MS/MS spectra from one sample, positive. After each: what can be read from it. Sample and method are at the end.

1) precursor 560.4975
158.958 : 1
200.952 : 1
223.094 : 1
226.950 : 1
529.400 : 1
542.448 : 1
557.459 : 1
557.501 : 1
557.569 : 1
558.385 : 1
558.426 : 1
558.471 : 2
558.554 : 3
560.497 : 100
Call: Ion formula C34H67NNaO3+; adduct and structure open. Another ion of the same compound would help confirm this. Elutes at 9.3 min.

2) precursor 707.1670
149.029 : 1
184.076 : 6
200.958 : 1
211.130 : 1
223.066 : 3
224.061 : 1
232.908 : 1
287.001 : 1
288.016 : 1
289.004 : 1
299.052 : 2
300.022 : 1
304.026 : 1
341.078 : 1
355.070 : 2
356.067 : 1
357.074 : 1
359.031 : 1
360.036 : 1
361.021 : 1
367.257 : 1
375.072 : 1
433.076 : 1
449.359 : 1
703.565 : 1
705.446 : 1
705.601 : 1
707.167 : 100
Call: Likely siloxane background ion. This scan alone may not settle the call. Elutes at 8.6 min.

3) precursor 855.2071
146.984 : 1
216.925 : 1
223.064 : 1
226.954 : 1
232.910 : 1
285.004 : 1
299.061 : 2 (C9H15O11+)
300.060 : 1 (C14H13NaO6+•)
301.063 : 1
355.066 : 2 (C15H15O10+)
356.067 : 2
357.065 : 2
358.066 : 1
359.027 : 1 (C13H11O12+)
360.021 : 1
361.017 : 1
371.097 : 1
372.107 : 1 (C16H20O10+•)
373.082 : 1 (C24H14NaO3+)
374.073 : 1
430.075 : 1
432.105 : 1
542.499 : 1
600.512 : 1
725.566 : 1
783.536 : 1
783.580 : 1
855.206 : 100 (C42H40NaO18+ precursor)
Call: Tentative composition C42H40NaO18+. This scan alone may not settle the call. Elutes at 9.3 min.

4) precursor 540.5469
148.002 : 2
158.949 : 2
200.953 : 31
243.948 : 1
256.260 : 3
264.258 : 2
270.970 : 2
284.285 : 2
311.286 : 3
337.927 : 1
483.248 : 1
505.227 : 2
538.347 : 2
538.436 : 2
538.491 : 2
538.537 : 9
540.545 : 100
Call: Likely inorganic or metal-containing ion. Elutes at 8.8 min.

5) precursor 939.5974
146.983 : 2 (C4H4O4P+)
184.075 : 1
200.950 : 1
219.171 : 1 (C13H24NaO+)
226.951 : 1
625.516 : 1
661.408 : 1
749.510 : 2
750.540 : 1
808.397 : 1
808.584 : 6
809.493 : 1 (C42H75NaO11P+ loss of C7H14O2)
809.540 : 1
809.599 : 1
937.542 : 2
937.586 : 2
939.599 : 100 (C49H89NaO13P+ precursor)
Call: A weak lead: PI 40:3, C49H89O13P, [M+Na]+. This scan alone may not settle the call. Elutes at 8.6 min.

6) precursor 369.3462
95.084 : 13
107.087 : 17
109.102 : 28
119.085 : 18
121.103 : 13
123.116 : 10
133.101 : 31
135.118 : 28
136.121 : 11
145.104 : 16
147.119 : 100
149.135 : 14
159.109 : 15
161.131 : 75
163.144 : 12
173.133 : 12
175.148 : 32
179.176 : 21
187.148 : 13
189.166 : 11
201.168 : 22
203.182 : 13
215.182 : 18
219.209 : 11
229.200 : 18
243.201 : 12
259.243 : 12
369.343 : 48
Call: Low-mass fragments fit 135.118 C10H15+, 133.101 C10H13+, 119.085 C9H11+, 109.102 C8H13+. Elutes at 9.2 min.

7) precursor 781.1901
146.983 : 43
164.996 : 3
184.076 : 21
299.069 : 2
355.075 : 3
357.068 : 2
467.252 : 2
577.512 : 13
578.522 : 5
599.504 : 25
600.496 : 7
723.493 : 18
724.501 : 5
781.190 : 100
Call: Likely siloxane background ion. This scan alone may not settle the call. Elutes at 8.9 min.

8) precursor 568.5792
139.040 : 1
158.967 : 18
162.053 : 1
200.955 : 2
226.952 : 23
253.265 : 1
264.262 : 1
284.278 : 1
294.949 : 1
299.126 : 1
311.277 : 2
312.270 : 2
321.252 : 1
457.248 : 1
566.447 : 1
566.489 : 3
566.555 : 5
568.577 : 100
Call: Likely inorganic or metal-containing ion. Elutes at 9.6 min.

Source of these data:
Source given for the study: animalia
Mass spectrometer: maXis
Preparation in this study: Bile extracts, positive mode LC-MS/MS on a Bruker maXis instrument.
Material: bile
Method: positive mode LC-MS/MS, maXis
Dataset: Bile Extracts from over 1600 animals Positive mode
Keywords: Bile Acids, Animals, Bile Salts
